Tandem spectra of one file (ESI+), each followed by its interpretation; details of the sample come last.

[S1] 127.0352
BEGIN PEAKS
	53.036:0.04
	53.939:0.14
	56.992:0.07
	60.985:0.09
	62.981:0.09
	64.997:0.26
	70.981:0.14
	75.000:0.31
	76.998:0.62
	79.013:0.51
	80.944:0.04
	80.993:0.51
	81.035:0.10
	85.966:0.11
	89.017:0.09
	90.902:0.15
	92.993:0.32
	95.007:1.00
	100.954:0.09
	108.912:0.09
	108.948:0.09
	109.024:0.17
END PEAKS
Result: Likely magnesium adduct ion: MgC3H7N2O2+. Estimated probability 0.71. RT = 0.1 min

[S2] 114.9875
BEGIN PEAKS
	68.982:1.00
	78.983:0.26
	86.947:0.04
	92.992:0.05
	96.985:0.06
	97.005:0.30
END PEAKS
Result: Likely inorganic or metal-containing ion. Estimated probability 0.80. RT = 0.1 min

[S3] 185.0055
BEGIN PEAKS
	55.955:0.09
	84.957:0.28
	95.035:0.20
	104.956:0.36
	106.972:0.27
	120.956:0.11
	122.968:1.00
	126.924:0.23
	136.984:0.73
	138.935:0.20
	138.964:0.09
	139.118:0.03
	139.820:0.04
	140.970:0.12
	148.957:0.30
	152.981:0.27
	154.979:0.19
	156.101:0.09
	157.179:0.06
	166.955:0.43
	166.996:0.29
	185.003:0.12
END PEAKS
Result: Likely inorganic or metal-containing ion. Estimated probability 0.80. RT = 0.1 min

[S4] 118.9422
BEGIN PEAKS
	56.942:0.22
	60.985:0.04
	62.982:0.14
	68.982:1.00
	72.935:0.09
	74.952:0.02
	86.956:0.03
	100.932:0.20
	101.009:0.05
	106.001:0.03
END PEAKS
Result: Likely inorganic or metal-containing ion. Estimated probability 0.80. RT = 0.2 min

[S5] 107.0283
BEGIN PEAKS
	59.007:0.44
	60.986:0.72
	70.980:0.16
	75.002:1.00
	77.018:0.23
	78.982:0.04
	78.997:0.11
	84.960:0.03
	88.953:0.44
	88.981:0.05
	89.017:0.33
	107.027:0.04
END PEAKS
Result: Precursor loses H2O to 89.017, CH2O to 77.018, CH4O to 75.002, C2H6O to 60.986. RT = 0.1 min

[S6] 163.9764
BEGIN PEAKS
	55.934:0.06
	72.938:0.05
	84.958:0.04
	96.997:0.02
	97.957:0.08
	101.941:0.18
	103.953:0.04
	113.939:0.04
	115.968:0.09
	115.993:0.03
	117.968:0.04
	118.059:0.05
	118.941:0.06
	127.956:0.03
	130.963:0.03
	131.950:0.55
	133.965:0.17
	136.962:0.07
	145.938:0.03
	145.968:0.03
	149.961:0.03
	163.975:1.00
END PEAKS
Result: Likely inorganic or metal-containing ion. This scan alone may not settle the call. Estimated probability 0.78. RT = 0.1 min

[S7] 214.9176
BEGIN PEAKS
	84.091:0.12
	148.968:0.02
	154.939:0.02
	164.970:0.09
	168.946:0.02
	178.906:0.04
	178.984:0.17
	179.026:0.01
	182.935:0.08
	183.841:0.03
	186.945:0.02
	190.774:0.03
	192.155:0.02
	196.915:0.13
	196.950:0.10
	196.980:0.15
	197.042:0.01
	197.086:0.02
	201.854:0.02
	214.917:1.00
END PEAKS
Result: Likely inorganic or metal-containing ion. This scan alone may not settle the call. Estimated probability 0.76. RT = 0.1 min

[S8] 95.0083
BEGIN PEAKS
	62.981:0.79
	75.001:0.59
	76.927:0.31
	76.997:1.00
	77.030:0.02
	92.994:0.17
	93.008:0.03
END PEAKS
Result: Precursor loses H2O to 76.997, CH4O to 62.981. RT = 0.1 min

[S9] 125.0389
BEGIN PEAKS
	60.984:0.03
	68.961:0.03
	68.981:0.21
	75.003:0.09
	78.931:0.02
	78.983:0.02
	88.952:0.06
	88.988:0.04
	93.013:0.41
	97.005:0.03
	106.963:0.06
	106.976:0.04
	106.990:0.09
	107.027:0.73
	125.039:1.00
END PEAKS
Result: Likely aluminium adduct ion: AlC2H10O4+. Estimated probability 0.56. RT = 0.1 min

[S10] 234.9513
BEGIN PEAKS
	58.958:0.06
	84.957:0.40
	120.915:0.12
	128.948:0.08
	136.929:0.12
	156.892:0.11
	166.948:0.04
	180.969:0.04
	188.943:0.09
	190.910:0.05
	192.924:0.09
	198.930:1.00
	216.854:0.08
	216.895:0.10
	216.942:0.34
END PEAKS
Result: Likely inorganic or metal-containing ion. This scan alone may not settle the call. Estimated probability 0.77. RT = 0.2 min

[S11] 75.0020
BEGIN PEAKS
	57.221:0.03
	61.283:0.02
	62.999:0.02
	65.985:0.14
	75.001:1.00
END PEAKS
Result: Likely inorganic or metal-containing ion. This scan alone may not settle the call. Estimated probability 0.78. RT = 0.1 min

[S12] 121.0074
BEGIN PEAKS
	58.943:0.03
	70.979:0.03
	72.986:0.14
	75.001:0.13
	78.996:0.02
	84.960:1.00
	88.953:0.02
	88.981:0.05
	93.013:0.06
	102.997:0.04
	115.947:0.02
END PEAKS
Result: Likely inorganic or metal-containing ion. Estimated probability 0.80. RT = 0.1 min

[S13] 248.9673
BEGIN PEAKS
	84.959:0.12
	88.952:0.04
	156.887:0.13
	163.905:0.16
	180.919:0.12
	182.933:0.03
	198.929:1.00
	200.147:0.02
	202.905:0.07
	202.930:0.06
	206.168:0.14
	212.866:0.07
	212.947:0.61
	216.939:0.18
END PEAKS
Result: Likely inorganic or metal-containing ion. Estimated probability 0.80. RT = 0.1 min

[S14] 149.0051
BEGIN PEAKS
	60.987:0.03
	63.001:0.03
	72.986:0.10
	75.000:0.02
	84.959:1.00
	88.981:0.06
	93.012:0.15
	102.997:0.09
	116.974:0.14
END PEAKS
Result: Likely inorganic or metal-containing ion. Estimated probability 0.80. RT = 0.1 min

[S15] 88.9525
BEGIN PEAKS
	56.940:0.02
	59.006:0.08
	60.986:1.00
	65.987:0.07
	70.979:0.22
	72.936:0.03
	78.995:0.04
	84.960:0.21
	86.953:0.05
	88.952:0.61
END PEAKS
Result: Likely inorganic or metal-containing ion. Estimated probability 0.80. RT = 0.3 min

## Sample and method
Source: Mus musculus
Mass spectrometer: 6545 Q-TOF LC/MS
Study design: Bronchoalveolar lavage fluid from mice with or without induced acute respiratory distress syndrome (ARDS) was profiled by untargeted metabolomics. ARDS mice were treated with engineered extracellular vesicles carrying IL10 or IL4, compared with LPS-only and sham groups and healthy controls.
Sample metadata: material: bronchoalveolar lavage fluid; extract: chloroform-methanol-water (1:3:1); health: ARDS model; treatment: sham (no EV treatment); latitude and longitude as deposited: 40.00 N, 83.02 W
Project: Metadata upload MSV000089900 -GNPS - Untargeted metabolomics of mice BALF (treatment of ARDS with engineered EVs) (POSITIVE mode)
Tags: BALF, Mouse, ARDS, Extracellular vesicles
